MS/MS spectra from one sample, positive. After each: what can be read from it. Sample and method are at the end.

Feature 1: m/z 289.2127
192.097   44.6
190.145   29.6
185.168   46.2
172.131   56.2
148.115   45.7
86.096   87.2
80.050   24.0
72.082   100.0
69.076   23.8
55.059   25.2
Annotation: Ion formula probably C14H29N2O4+. Much of the strong signal is not assigned to this ion. Eluted at 450 s.

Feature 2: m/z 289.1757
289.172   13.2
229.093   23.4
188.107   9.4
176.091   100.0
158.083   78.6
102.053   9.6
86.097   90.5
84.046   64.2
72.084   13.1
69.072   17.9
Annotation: C13H25N2O5+; most likely C13H24N2O5 as [M+H]+. No structure assigned. Likely class: Carboxylic acids and derivatives. This scan alone may not settle the call. Estimated probability 0.85. Eluted at 461 s.
Peak formulas, by exact mass: 86.097 = C5H12N+ | 176.091 = C7H14NO4+ (loss of C6H11NO) | 188.107 = C12H14NO+ (loss of CH11NO4) | 229.093 = C10H15NO5+•

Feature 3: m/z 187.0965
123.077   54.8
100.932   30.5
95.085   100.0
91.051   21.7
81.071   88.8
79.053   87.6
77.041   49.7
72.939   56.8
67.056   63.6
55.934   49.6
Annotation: Ion formula C9H15O4+; adduct and structure open. This ion alone may not settle the call. Much of the strong signal is not assigned to this ion. Eluted at 444 s.

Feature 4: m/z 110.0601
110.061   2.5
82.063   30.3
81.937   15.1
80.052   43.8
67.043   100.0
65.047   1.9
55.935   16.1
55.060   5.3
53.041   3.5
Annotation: Ion formula probably C6H8NO+. Possibly formed in the source. Eluted at 446 s.

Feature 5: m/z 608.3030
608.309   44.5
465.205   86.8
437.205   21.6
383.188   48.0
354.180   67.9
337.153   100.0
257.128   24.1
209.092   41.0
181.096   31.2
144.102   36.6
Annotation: Unassigned. Eluted at 452 s.

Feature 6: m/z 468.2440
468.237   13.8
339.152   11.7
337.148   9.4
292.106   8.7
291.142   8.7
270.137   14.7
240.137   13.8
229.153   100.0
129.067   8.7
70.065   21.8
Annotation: C21H34N5O7+; most likely C21H33N5O7 as [M+H]+. No structure assigned. This scan alone may not settle the call. Estimated probability 0.89. Eluted at 449 s.
Peak formulas, by exact mass: 70.065 = C4H8N+ | 129.067 = C5H9N2O2+ | 270.137 = C16H18N2O2+• | 339.152 = C14H21N5O5+•
Possible structures for C21H33N5O7 [M+H]+ (probability): 0.10 CCC(C)C(NC(=O)C1CCC(=O)N1)C(=O)N1CCCC1C(=O)NC(CCC(N)=O)C(=O)O (in silico) | 0.04 CC(C)CC(NC(=O)C1CCC(=O)N1)C(=O)N1CCCC1C(=O)NC(CCC(N)=O)C(=O)O (in silico) | 0.86 not listed

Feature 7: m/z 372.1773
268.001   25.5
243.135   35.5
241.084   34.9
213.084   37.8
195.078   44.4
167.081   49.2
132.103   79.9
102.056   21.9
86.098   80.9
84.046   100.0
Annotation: Ion formula C16H26N3O7+; adduct and structure open. Estimated probability 1.00. Eluted at 455 s.
Peak formulas, by exact mass: 102.056 = C4H8NO2+ | 132.103 = C6H14NO2+ | 167.081 = C8H11N2O2+ | 195.078 = C9H11N2O3+ (loss of C7H15NO4) | 241.084 = C13H11N3O2+• | 243.135 = C11H19N2O4+ (loss of C5H7NO3)
Possible structures for C16H27N3O8 [M+H-H2O]+ (probability): 0.10 Glu-Glu-Leu, CC(C)CC(NC(=O)C(CCC(=O)O)NC(=O)C(N)CCC(=O)O)C(=O)O | 0.04 Glu-Glu-Ile, CCC(C)C(NC(=O)C(CCC(=O)O)NC(=O)C(N)CCC(=O)O)C(=O)O | 0.86 not listed

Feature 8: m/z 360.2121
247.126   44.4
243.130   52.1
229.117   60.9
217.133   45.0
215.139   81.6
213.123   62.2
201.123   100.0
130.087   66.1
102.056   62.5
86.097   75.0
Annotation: C16H30N3O6+; most likely C16H29N3O6 as [M+H]+. No structure assigned. Estimated probability 0.77. Eluted at 464 s.
Peak formulas, by exact mass: 86.097 = C5H12N+ | 102.056 = C4H8NO2+ | 130.087 = C6H12NO2+ | 201.123 = C9H17N2O3+ (loss of C7H13NO3) | 213.123 = C10H17N2O3+ (loss of C6H13NO3) | 215.139 = C10H19N2O3+ (loss of C6H11NO3) | 217.133 = C13H17N2O+ (loss of C3H13NO5)
Possible structures for C16H29N3O6 [M+H]+ (probability): 0.13 Leu-Glu-Val, CC(C)CC(N)C(=O)NC(CCC(=O)O)C(=O)NC(C(=O)O)C(C)C | 0.11 Ile-Glu-Val, CCC(C)C(N)C(=O)NC(CCC(=O)O)C(=O)NC(C(=O)O)C(C)C | 0.06 Glu-Val-Leu, CC(C)CC(NC(=O)C(NC(=O)C(N)CCC(=O)O)C(C)C)C(=O)O | 0.05 Val-Glu-Ile, CCC(C)C(NC(=O)C(CCC(=O)O)NC(=O)C(N)C(C)C)C(=O)O | 0.65 not listed

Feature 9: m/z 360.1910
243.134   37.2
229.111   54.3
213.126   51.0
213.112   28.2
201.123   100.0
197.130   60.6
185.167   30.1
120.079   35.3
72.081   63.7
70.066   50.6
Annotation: [M+H]+ of C19H25N3O4; a weak lead is Phe-Pro-Pro, NC(Cc1ccccc1)C(=O)N1CCCC1C(=O)N1CCCC1C(=O)O or something close to it. Estimated probability 0.50. Eluted at 444 s.
Peak formulas, by exact mass: 70.066 = C4H8N+ | 72.081 = C4H10N+ | 201.123 = C9H17N2O3+ (loss of C10H9NO) | 213.112 = C11H17O4+ (loss of C8H9N3) | 213.126 = C13H15N3+• | 229.111 = C14H15NO2+• | 243.134 = C11H19N2O4+ (loss of C8H7N)
Possible structures for C19H25N3O4 [M+H]+ (probability): 0.50 Phe-Pro-Pro, NC(Cc1ccccc1)C(=O)N1CCCC1C(=O)N1CCCC1C(=O)O | 0.08 Pro-Phe-Pro, O=C(NC(Cc1ccccc1)C(=O)N1CCCC1C(=O)O)C1CCCN1 | 0.42 not listed

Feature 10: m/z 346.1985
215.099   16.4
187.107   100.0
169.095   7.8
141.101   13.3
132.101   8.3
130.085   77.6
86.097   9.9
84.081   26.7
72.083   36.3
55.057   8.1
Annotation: Low-mass fragments fit 86.097 C5H12N+, 84.081 C5H10N+. Eluted at 474 s.

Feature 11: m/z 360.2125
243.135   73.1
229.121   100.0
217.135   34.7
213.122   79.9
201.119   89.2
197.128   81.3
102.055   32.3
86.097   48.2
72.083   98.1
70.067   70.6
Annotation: Ion formula probably C16H30N3O6+. The call may need more than this one scan. Estimated probability 0.59. Eluted at 443 s.
Peak formulas, by exact mass: 86.097 = C5H12N+ | 102.055 = C4H8NO2+ | 197.128 = C10H17N2O2+ (loss of C6H13NO4) | 213.122 = C10H17N2O3+ (loss of C6H13NO3) | 217.135 = C13H17N2O+ (loss of C3H13NO5) | 243.135 = C11H19N2O4+ (loss of C5H11NO2)

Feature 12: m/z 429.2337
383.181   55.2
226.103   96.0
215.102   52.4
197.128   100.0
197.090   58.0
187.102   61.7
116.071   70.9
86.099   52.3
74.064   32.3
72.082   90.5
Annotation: Ion formula probably C19H33N4O7+. Estimated probability 0.54. Eluted at 449 s.
Peak formulas, by exact mass: 116.071 = C5H10NO2+ | 197.128 = C10H17N2O2+ | 215.102 = C9H15N2O4+ | 226.103 = C6H16N3O6+ | 383.181 = C18H27N2O7+ (loss of CH6N2)

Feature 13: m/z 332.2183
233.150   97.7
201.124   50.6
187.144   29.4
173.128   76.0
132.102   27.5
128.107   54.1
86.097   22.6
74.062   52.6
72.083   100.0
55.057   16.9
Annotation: Ion formula C15H30N3O5+; adduct and structure open. Estimated probability 1.00. Eluted at 467 s.
Peak formulas, by exact mass: 86.097 = C5H12N+ | 128.107 = C7H14NO+ | 132.102 = C6H14NO2+ | 173.128 = C8H17N2O2+ (loss of C7H13NO3) | 187.144 = C9H19N2O2+ (loss of C6H11NO3) | 201.124 = C9H17N2O3+ (loss of C6H13NO2) | 233.150 = C10H21N2O4+ (loss of C5H9NO)

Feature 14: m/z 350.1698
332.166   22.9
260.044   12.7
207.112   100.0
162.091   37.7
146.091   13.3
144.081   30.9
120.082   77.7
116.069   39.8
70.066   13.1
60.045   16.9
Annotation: [M+H]+ of C17H23N3O5; probably Ser-Phe-Pro, NC(CO)C(=O)NC(Cc1ccccc1)C(=O)N1CCCC1C(=O)O or a near isomer. Estimated probability 0.79. Eluted at 445 s.
Peak formulas, by exact mass: 60.045 = C2H6NO+ | 70.066 = C4H8N+ | 120.082 = C8H10N+ | 144.081 = C10H10N+ | 162.091 = C10H12NO+ (loss of C7H12N2O4) | 207.112 = C11H15N2O2+ (loss of C6H9NO3)
Possible structures for C17H23N3O5 [M+H]+ (probability): 0.79 Ser-Phe-Pro, NC(CO)C(=O)NC(Cc1ccccc1)C(=O)N1CCCC1C(=O)O | 0.04 Phe-Ser-Pro, NC(Cc1ccccc1)C(=O)NC(CO)C(=O)N1CCCC1C(=O)O | 0.17 not listed

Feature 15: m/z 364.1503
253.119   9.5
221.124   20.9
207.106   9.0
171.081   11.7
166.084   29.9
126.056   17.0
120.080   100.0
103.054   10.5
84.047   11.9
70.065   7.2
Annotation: Ion formula C17H22N3O6+; adduct and structure open. Estimated probability 0.97. Eluted at 467 s.
Peak formulas, by exact mass: 70.065 = C4H8N+ | 103.054 = C8H7+ | 120.080 = C8H10N+ | 126.056 = C6H8NO2+ | 171.081 = C12H11O+ (loss of C5H11N3O5) | 253.119 = C12H17N2O4+ (loss of C5H5NO2)
Possible structures for C17H23N3O7 [M+H-H2O]+ (probability): 0.30 Glu-Ser-Phe, NC(CCC(=O)O)C(=O)NC(CO)C(=O)NC(Cc1ccccc1)C(=O)O | 0.70 not listed

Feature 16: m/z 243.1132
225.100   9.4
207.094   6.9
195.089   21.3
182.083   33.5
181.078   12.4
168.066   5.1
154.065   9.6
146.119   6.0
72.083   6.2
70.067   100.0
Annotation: Ion formula C14H15N2O2+; adduct and structure open. This scan alone may not settle the call. Much of the strong signal is not assigned to this ion. Eluted at 475 s.

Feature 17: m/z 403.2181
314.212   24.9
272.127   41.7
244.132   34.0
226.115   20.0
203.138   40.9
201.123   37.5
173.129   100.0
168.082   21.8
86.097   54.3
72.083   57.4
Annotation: Ion formula probably C17H31N4O7+. The call may need more than this one scan. Estimated probability 0.53. Eluted at 461 s.
Peak formulas, by exact mass: 86.097 = C5H12N+ | 173.129 = C8H17N2O2+ | 201.123 = C9H17N2O3+ | 203.138 = C9H19N2O3+ | 244.132 = C15H18NO2+ (loss of C2H13N3O5) | 272.127 = C16H18NO3+ (loss of CH13N3O4)

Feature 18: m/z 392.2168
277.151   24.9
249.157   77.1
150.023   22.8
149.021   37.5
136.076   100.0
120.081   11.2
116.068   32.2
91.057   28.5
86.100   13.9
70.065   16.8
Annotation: C20H30N3O5+; most likely C20H29N3O5 as [M+H]+. No structure assigned. Estimated probability 0.78. Eluted at 445 s.
Peak formulas, by exact mass: 70.065 = C4H8N+ | 120.081 = C8H10N+ | 136.076 = C8H10NO+
Possible structures for C20H29N3O5 [M+H]+ (probability): 0.19 Tyr-Leu-Pro, CC(C)CC(NC(=O)C(N)Cc1ccc(O)cc1)C(=O)N1CCCC1C(=O)O | 0.12 Ile-Tyr-Pro, CCC(C)C(N)C(=O)NC(Cc1ccc(O)cc1)C(=O)N1CCCC1C(=O)O | 0.12 Leu-Tyr-Pro, CC(C)CC(N)C(=O)NC(Cc1ccc(O)cc1)C(=O)N1CCCC1C(=O)O | 0.11 Tyr-Ile-Pro, CCC(C)C(NC(=O)C(N)Cc1ccc(O)cc1)C(=O)N1CCCC1C(=O)O | 0.46 not listed

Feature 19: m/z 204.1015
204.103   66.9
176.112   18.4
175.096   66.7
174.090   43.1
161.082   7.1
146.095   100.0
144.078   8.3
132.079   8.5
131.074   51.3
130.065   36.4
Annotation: Ion formula probably C12H14NO2+. The call may need more than this one scan. Eluted at 475 s.

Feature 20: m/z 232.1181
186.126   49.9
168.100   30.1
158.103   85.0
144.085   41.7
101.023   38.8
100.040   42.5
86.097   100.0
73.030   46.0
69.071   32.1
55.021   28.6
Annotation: Low-mass fragments fit 101.023 C4H5O3+, 100.040 C4H6NO2+, 86.097 C5H12N+, 69.071 C5H9+. Eluted at 462 s.

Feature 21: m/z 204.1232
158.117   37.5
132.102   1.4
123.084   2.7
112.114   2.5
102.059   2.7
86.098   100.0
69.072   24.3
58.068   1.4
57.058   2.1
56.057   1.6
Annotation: Ion formula probably C9H18NO4+. The call may need more than this one scan. Estimated probability 0.71. Eluted at 450 s.
Peak formulas, by exact mass: 86.098 = C5H12N+ (loss of C4H6O4)

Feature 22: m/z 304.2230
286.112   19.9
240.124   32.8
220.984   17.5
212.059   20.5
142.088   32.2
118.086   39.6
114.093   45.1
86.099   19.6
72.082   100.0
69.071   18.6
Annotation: Low-mass fragments fit 118.086 C5H12NO2+, 69.071 C5H9+. Eluted at 453 s.

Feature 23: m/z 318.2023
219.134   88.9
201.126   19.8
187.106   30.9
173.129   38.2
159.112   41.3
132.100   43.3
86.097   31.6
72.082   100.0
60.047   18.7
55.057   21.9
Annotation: Ion formula probably C14H28N3O5+. The call may need more than this one scan. Estimated probability 0.56. Eluted at 443 s.
Peak formulas, by exact mass: 86.097 = C5H12N+ | 159.112 = C7H15N2O2+ (loss of C7H13NO3) | 173.129 = C8H17N2O2+ (loss of C6H11NO3) | 201.126 = C12H15N3+• | 219.134 = C9H19N2O4+ (loss of C5H9NO)

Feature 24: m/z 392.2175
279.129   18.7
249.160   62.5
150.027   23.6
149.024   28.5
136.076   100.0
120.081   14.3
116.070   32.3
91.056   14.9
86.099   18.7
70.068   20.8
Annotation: C20H30N3O5+; most likely C20H29N3O5 as [M+H]+. No structure assigned. Estimated probability 0.90. Eluted at 449 s.
Peak formulas, by exact mass: 116.070 = C5H10NO2+ | 120.081 = C8H10N+ | 136.076 = C8H10NO+ | 149.024 = C8H5O3+ | 249.160 = C14H21N2O2+ (loss of C6H9NO3)
Possible structures for C20H29N3O5 [M+H]+ (probability): 0.20 Leu-Tyr-Pro, CC(C)CC(N)C(=O)NC(Cc1ccc(O)cc1)C(=O)N1CCCC1C(=O)O | 0.11 Ile-Tyr-Pro, CCC(C)C(N)C(=O)NC(Cc1ccc(O)cc1)C(=O)N1CCCC1C(=O)O | 0.69 not listed

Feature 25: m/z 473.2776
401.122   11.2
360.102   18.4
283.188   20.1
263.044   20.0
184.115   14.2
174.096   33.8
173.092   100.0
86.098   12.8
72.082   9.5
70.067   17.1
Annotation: Ion formula probably C21H38N5O7+. What was isolated is the M+1 isotope of that ion. Eluted at 475 s.

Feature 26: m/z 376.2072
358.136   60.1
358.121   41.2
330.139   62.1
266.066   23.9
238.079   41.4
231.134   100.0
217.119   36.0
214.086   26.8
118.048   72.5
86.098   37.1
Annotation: Ion formula probably C16H30N3O7+. Eluted at 443 s.

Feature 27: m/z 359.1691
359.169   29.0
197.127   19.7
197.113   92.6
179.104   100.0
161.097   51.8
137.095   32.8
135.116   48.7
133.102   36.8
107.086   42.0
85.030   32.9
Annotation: Low-mass fragments fit 133.102 C10H13+, 107.086 C8H11+. Eluted at 452 s.

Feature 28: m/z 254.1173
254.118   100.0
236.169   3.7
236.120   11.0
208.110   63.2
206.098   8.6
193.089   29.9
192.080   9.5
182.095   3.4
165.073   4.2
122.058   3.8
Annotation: Ion formula probably C16H16NO2+. The call may need more than this one scan. Eluted at 454 s.

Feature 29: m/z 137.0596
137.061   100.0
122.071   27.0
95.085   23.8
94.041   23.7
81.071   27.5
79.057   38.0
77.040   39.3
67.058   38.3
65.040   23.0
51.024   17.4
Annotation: Ion formula C8H9O2+; adduct and structure open. Eluted at 449 s.

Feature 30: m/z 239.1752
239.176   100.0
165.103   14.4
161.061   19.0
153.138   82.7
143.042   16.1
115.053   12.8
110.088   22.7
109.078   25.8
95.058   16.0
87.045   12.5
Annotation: Ion formula probably C13H23N2O2+. Eluted at 459 s.

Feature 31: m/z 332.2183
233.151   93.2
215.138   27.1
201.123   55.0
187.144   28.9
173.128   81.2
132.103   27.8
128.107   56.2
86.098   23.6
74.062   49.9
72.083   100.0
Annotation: Ion formula C15H30N3O5+; adduct and structure open. Likely class: Polypeptides. Estimated probability 1.00. Eluted at 469 s.
Peak formulas, by exact mass: 86.098 = C5H12N+ | 128.107 = C7H14NO+ | 132.103 = C6H14NO2+ | 173.128 = C8H17N2O2+ (loss of C7H13NO3) | 187.144 = C9H19N2O2+ (loss of C6H11NO3) | 201.123 = C9H17N2O3+ (loss of C6H13NO2) | 215.138 = C10H19N2O3+ (loss of C5H11NO2) | 233.151 = C10H21N2O4+ (loss of C5H9NO)

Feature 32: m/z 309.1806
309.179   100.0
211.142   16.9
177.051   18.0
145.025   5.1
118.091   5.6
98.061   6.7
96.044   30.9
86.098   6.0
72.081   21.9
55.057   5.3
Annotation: C16H25N2O4+; most likely C16H24N2O4 as [M+H]+. No structure assigned. Estimated probability 0.82. Eluted at 475 s.
Peak formulas, by exact mass: 72.081 = C4H10N+ | 86.098 = C5H12N+ | 96.044 = C5H6NO+ | 98.061 = C5H8NO+ | 145.025 = C4H5N2O4+ (loss of C12H20) | 309.179 = precursor

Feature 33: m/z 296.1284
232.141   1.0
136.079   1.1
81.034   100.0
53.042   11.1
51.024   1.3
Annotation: Ion formula probably C18H18NO3+. Estimated probability 0.72. Eluted at 455 s.
Peak formulas, by exact mass: 81.034 = C5H5O+

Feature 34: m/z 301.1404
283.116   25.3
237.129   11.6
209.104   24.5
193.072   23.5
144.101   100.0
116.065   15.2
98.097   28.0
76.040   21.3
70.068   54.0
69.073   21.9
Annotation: Ion formula C16H22NaO4+; adduct and structure open. This ion alone may not settle the call. Much of the strong signal is not assigned to this ion. Eluted at 445 s.

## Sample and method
Source given for the study: vinegar
Mass spectrometer: Agilent 5977B,  TripleTOF5600
Sample: material: commercial vinegar
Study: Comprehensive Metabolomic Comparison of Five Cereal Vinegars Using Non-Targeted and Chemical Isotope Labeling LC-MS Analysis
Keywords: GC-MS, LC-MS
MassIVE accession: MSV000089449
